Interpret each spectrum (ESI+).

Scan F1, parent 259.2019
84.0464:36 84.0810:75[C5H10N+] 95.0863:100[C7H11+] 98.0606:30[C5H8NO+] 107.0489:16[C7H7O+] 110.0711:95 110.0954:19[C7H12N+] 120.0805:20[C8H10N+] 126.0528:21 129.1012:46[C6H13N2O+] 130.0871:80[C6H12NO2+] 131.0878:17 139.0884:22[C7H11N2O+] 147.1121:30[C6H15N2O2+] 156.0760:20 173.0928:18[C7H13N2O3+ (loss of C6H14)] 187.0815:18 188.0643:17 195.0925:22 196.1678:18[C12H22NO+ (loss of CH5NO2)] 203.1152:16 211.0354:19
Assignment: Ion C13H27N2O3+, likely [M+H]+ of C13H26N2O3; structure open. A better scan would help confirm this. Confidence 0.76. Elutes at 3.1 min.
Ranked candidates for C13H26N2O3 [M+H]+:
2-amino-6-(heptanoylamino)hexanoic acid, CCCCCCC(=O)NCCCCC(N)C(=O)O (in silico) 0.04
6-amino-2-(heptanoylamino)hexanoic acid, CCCCCCC(=O)NC(CCCCN)C(=O)O (in silico) 0.03
6-amino-2-(4,4-dimethylpentanoylamino)hexanoic acid, CC(C)(C)CCC(=O)NC(CCCCN)C(=O)O 0.03
not listed 0.90

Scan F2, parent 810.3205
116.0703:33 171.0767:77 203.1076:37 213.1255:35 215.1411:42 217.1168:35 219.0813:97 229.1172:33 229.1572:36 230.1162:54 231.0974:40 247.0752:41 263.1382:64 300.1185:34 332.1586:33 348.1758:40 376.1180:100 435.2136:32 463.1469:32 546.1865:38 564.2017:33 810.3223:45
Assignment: Small ions: 116.0703 C5H10NO2+. Formula: undetermined. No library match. Elutes at 2.8 min.

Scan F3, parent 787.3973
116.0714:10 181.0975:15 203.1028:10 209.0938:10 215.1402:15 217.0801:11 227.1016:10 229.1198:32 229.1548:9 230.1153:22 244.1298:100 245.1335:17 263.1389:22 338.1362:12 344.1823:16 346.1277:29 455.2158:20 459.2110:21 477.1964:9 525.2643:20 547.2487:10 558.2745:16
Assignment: Small ions: 116.0714 C5H10NO2+. Formula: undetermined. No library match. Elutes at 2.9 min.

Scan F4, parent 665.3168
102.0567:17[C4H8NO2+] 110.0719:24[C5H8N3+] 116.0714:28[C5H10NO2+] 136.0760:23[C8H10NO+] 197.1290:13[C10H17N2O2+] 201.1222:20 203.1033:100 209.0943:11 215.1382:12[C10H19N2O3+] 217.1178:13 229.1191:65 230.1205:12 243.1360:11 263.1414:38 300.1564:49 336.1699:14 364.1638:13 549.2408:12 634.3332:27 635.3356:20 662.3265:35 663.3296:31
Assignment: Ion C30H45N6O11+, likely [M+H]+ of C30H44N6O11; structure open. Class: Polypeptides. A better scan would help confirm this. Confidence 0.88. Elutes at 2.9 min.

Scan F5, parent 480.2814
110.0710:10[C5H8N3+] 116.0718:11[C5H10NO2+] 120.0806:5[C8H10N+] 127.0869:17[C6H11N2O+] 129.1028:7[C6H13N2O+] 155.0823:100[C7H11N2O2+] 156.0839:10 173.1279:7[C8H17N2O2+] 183.1494:61[C10H19N2O+] 184.1538:7 211.1444:13[C11H19N2O2+] 215.1390:6[C10H19N2O3+] 229.1536:7[C11H21N2O3+] 240.1705:16[C12H22N3O2+] 252.1340:24[C12H18N3O3+] 268.1642:9 307.1814:8[C20H23N2O+] 337.2239:46 338.2284:9 365.2177:23[C18H29N4O4+] 366.2148:7 480.2809:7[C23H38N5O6+ (precursor)]
Assignment: [M+H]+ of C23H37N5O6; a weak lead is CCC(C)C(NC(=O)C1CCCN1C(=O)CNC(=O)C1CCCN1)C(=O)N1CCCC1C(=O)O or something close to it. Class: Polypeptides. Confidence 0.54. Elutes at 3.1 min.
Ranked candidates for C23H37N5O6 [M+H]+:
CCC(C)C(NC(=O)C1CCCN1C(=O)CNC(=O)C1CCCN1)C(=O)N1CCCC1C(=O)O 0.54
CC(C)CC(NC(=O)C1CCCN1C(=O)CNC(=O)C1CCCN1)C(=O)N1CCCC1C(=O)O (in silico) 0.03
not listed 0.43

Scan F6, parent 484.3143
86.0976:4 127.0871:38[C6H11N2O+] 155.0817:54[C7H11N2O2+] 156.0844:4 169.1332:4[C9H17N2O+] 185.1655:23[C10H21N2O+] 186.1684:4 211.1445:7[C11H19N2O2+] 213.1600:10[C11H21N2O2+] 215.1396:90[C10H19N2O3+] 216.1429:9 226.1552:7[C11H20N3O2+] 254.1496:4[C12H20N3O3+] 255.1359:6 270.1807:4[C13H24N3O3+] 272.1609:50[C12H22N3O4+] 273.1638:7 385.2458:4[C18H33N4O5+ (loss of C5H9NO)] 395.2296:5[C19H31N4O5+ (loss of C4H11NO)] 481.2625:100 482.2652:50 484.3108:3[C23H42N5O6+ (precursor)]
Assignment: Ion C23H42N5O6+, likely [M+H]+ of C23H41N5O6; structure open. Class: Polypeptides. Confidence 0.95. Elutes at 3.2 min.
Ranked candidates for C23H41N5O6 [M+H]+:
CC(C)CC(NC(=O)C(N)C(C)C)C(=O)NCC(=O)N1CCCC1C(=O)NC(C(=O)O)C(C)C 0.30
CCC(C)C(NC(=O)C(N)C(C)C)C(=O)NCC(=O)N1CCCC1C(=O)NC(C(=O)O)C(C)C (in silico) 0.06
CCC(C)C(N)C(=O)NC(C(=O)NCC(=O)N1CCCC1C(=O)NC(C(=O)O)C(C)C)C(C)C (in silico) 0.03
not listed 0.61

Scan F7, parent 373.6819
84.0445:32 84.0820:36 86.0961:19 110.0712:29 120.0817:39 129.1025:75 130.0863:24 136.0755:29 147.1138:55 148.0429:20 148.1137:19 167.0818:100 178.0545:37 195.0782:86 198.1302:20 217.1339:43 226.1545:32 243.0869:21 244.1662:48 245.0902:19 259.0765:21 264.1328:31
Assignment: Small ions: 86.0961 C5H12N+, 84.0820 C5H10N+. Commonly read as 86.0961 (leucine or isoleucine immonium), 84.0820 (lysine or pipecolate immonium), though other structures fit. Formula: undetermined. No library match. Elutes at 3.0 min.

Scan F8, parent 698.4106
116.0706:15[C5H10NO2+] 143.1194:16[C7H15N2O+] 159.0918:42[C10H11N2+] 171.1129:16[C8H15N2O2+] 183.1498:57[C10H19N2O+] 211.1451:54[C11H19N2O2+] 217.1195:61 229.1543:21[C11H21N2O3+] 230.1149:20 268.1667:21 285.1249:90 286.1273:18 294.1799:18 302.1504:100[C16H20N3O3+] 303.1541:14 312.1928:77 318.1665:44 351.2033:17 383.2313:14 482.2983:24 528.3044:44 529.3072:14
Assignment: Ion C32H56N7O10+, likely [M+H]+ of C32H55N7O10; structure open. Class: Polypeptides. A better scan would help confirm this. Confidence 0.90. Elutes at 3.0 min.

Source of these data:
Source given for the study: environmental samples
Instrument: maXis
Preparation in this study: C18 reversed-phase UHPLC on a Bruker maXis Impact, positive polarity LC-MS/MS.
This injection: material: bacterial isolate; setting: cave
Dataset: Cave Bacteria Metabolic Profiling
